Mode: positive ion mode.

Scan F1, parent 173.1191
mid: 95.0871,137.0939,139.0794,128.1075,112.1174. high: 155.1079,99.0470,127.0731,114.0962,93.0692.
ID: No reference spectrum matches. No formula scored well. Losses from the precursor: H2O to 155.1079. Eluted at 110 s.

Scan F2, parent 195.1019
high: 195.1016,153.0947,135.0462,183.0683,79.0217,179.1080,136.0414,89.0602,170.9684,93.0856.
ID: Best ion formula, uncertain: C11H15O3+. Much of the strong signal is not assigned to this ion. Eluted at 104 s.

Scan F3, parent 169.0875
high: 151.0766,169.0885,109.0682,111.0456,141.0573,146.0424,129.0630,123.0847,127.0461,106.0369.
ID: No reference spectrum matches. No formula scored well. Losses from the precursor: H2O to 151.0766. Eluted at 99 s.

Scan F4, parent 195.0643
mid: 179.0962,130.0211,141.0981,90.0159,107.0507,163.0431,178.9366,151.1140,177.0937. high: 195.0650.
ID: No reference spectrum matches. No formula scored well. Eluted at 92 s.

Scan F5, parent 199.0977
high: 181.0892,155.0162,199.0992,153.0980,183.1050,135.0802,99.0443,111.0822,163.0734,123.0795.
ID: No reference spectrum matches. No formula scored well. Losses from the precursor: CH2O2 + H2O to 135.0802. Small ions: 135.0802 C9H11O+, 99.0443 C5H7O2+. Eluted at 94 s.

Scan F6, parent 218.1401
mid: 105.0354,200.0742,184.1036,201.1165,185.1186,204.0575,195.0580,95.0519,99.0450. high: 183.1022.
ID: Composition C10H20NO4+; not identified further. This scan alone may not settle the call. Eluted at 87 s.

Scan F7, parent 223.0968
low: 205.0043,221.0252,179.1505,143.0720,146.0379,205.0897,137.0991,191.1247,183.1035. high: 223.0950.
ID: Best ion formula, uncertain: C12H15O4+. Eluted at 89 s.

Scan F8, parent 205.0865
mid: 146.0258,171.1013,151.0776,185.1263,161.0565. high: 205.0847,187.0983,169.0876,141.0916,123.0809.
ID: Best ion formula, uncertain: C12H13O3+. This spectrum alone may not be enough to confirm it. Much of the strong signal is not assigned to this ion. Eluted at 102 s.

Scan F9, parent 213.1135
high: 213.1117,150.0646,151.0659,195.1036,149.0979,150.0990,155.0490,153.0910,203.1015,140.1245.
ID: Best ion formula, uncertain: C11H17O4+. This scan alone may not settle the call. Much of the strong signal is not assigned to this ion. Eluted at 102 s.

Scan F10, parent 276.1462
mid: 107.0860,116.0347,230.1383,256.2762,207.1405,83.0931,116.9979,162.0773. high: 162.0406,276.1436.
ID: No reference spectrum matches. No formula scored well. Losses from the precursor: CH2O2 to 230.1383. Small ions: 116.0347 C4H6NO3+, 107.0860 C8H11+. Eluted at 109 s.

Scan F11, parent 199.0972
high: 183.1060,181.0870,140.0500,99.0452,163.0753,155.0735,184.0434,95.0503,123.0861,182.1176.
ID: Best ion formula, uncertain: C10H15O4+. Much of the strong signal is not assigned to this ion. Eluted at 93 s.

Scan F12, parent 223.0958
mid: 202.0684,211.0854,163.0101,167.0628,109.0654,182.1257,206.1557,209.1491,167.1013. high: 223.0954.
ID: Best ion formula, uncertain: C12H15O4+. This scan alone may not settle the call. Eluted at 87 s.

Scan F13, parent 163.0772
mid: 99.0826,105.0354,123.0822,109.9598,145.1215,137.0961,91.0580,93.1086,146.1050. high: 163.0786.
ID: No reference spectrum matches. No formula scored well. Eluted at 94 s.

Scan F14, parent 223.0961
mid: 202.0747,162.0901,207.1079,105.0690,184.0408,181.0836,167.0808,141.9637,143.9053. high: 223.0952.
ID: Best ion formula, uncertain: C12H15O4+. This scan alone may not settle the call. Much of the strong signal is not assigned to this ion. Eluted at 86 s.

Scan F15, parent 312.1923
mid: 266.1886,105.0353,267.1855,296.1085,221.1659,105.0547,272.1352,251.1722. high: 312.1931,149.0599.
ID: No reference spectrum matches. No formula scored well. Small ions: 105.0547 C4H9O3+. Eluted at 112 s.

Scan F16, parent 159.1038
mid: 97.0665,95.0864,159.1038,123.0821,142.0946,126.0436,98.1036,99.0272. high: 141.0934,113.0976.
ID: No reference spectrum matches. No formula scored well. Losses from the precursor: H2O to 141.0934, 2 H2O to 123.0821, CH2O2 to 113.0976, CH2O2 + H2O to 95.0864. Eluted at 85 s.

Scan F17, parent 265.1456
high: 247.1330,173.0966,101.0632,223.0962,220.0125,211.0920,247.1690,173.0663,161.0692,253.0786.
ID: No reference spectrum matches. No formula scored well. Losses from the precursor: H2O to 247.1330. Eluted at 113 s.

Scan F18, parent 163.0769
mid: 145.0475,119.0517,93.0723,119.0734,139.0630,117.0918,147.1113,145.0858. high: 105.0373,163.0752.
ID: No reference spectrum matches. No formula scored well. Eluted at 92 s.

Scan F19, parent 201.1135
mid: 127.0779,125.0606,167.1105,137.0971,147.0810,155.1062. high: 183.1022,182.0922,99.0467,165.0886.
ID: Best ion formula, uncertain: C10H17O4+. This scan alone may not settle the call. Eluted at 106 s.

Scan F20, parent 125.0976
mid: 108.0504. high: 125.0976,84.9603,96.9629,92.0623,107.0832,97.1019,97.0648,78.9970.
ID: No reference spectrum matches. No formula scored well. Losses from the precursor: CO to 97.1019, C2H4 to 97.0648. Small ions: 97.0648 C6H9O+. Eluted at 95 s.

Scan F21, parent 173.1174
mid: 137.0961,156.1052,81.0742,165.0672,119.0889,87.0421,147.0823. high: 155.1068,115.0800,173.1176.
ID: Composition C9H17O3+; not identified further. Much of the strong signal is not assigned to this ion. Eluted at 112 s.

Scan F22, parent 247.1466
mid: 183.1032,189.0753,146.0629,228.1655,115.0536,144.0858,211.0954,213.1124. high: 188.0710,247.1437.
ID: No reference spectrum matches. No formula scored well. Losses from the precursor: C3H9N to 188.0710. Small ions: 115.0536 C9H7+. Eluted at 103 s.

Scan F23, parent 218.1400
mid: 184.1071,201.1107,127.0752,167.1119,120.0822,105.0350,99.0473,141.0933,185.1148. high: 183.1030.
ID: Composition C10H20NO4+; not identified further. This scan alone may not settle the call. Eluted at 97 s.

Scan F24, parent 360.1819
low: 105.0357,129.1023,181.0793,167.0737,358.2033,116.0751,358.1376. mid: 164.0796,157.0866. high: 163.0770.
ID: Best ion formula, uncertain: C20H26NO5+. Much of the strong signal is not assigned to this ion. Eluted at 100 s.

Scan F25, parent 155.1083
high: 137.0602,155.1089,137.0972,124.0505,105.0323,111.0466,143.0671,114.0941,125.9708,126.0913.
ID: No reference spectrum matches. No formula scored well. Losses from the precursor: H2O to 137.0972. Eluted at 88 s.

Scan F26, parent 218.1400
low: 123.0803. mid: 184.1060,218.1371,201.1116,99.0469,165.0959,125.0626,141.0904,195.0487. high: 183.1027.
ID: Composition C10H20NO4+; not identified further. This scan alone may not settle the call. Eluted at 96 s.

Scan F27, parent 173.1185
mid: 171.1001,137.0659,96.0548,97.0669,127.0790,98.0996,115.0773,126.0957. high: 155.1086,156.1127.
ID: Composition C9H17O3+; not identified further. This scan alone may not settle the call. Much of the strong signal is not assigned to this ion. Eluted at 109 s.

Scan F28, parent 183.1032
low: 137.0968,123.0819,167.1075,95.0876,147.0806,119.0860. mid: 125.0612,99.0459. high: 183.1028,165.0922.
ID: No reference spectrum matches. No formula scored well. Losses from the precursor: H2O to 165.0922, 2 H2O to 147.0806, CH2O2 to 137.0968, C2H4O2 to 123.0819. Small ions: 119.0860 C9H11+. Eluted at 101 s.

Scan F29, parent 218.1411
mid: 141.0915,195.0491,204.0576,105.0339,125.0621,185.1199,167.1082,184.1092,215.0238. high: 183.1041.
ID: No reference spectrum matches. No formula scored well. Losses from the precursor: H2O + NH3 to 183.1041. Eluted at 90 s.

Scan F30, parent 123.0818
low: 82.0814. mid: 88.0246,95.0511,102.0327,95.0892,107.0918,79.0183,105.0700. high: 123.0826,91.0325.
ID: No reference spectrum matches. No formula scored well. Losses from the precursor: H2O to 105.0700, C2H4 to 95.0511. Small ions: 105.0700 C8H9+, 79.0183 C5H3O+. Eluted at 112 s.

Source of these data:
Sample origin: Homo sapiens
Instrument: maXis
Study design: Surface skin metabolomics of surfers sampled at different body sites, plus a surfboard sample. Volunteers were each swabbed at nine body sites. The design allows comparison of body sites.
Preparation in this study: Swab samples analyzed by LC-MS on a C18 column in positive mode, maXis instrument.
Material: skin swab, nose
Method: C18 column, positive mode, maXis
Data set: Surferbiome London
Accession: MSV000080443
